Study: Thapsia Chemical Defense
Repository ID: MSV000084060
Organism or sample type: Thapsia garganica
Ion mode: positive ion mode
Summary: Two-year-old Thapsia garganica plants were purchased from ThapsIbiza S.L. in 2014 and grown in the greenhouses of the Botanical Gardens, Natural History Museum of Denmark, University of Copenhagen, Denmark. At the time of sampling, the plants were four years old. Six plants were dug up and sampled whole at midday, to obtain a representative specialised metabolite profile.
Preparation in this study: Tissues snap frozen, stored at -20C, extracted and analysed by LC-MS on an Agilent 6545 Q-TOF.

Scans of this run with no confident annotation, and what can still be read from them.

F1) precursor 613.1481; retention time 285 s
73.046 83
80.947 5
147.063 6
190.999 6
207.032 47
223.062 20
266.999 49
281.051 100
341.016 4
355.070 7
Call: Reads as siloxane background ion. Confidence 0.95.

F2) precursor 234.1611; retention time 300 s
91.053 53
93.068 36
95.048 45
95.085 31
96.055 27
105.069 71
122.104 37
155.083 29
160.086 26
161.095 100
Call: Low-mass fragments fit 105.069 C8H9+, 96.055 C4H6N3+, 95.085 C7H11+.

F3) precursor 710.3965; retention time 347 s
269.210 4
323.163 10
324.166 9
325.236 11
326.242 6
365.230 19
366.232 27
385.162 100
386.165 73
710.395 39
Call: Tentative formulas, best first: C33H60NO15+ (89% of fragment height).

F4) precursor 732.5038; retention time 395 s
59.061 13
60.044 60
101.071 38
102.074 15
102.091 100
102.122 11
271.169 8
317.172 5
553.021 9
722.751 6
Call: Low-mass fragments fit 101.071 C4H9N2O+, 60.044 C2H6NO+, 59.061 C2H7N2+.

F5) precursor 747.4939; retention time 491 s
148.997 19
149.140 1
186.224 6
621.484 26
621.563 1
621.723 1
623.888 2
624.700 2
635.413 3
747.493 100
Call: Tentatively CCCCCC=CCC=CCC=CCC=CCCCC(=O)OC(COC(=O)CCCCCCCCCCCCCCC)COP(=O)(O)OCC or a related isomer (C41H73O8P, [M+Na]+). Confidence 0.51.
Chance of each structure for C41H73O8P [M+Na]+: CCCCCC=CCC=CCC=CCC=CCCCC(=O)OC(COC(=O)CCCCCCCCCCCCCCC)COP(=O)(O)OCC 27% | CCC=CCC=CCC=CCC=CCCC(=O)OC(COC(=O)CCCCCCCCCCCCCCCCCCC)COP(=O)(O)OCC 19% | something else 54%
Assigned peaks: 148.997 C2H7NaO4P+ | 747.493 C41H73NaO8P+ precursor

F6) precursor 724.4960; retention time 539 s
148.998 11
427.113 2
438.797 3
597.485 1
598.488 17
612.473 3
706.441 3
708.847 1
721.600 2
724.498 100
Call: Best ion formula, uncertain: C39H73NaO8P+. The selected precursor is its M+1 isotope peak.
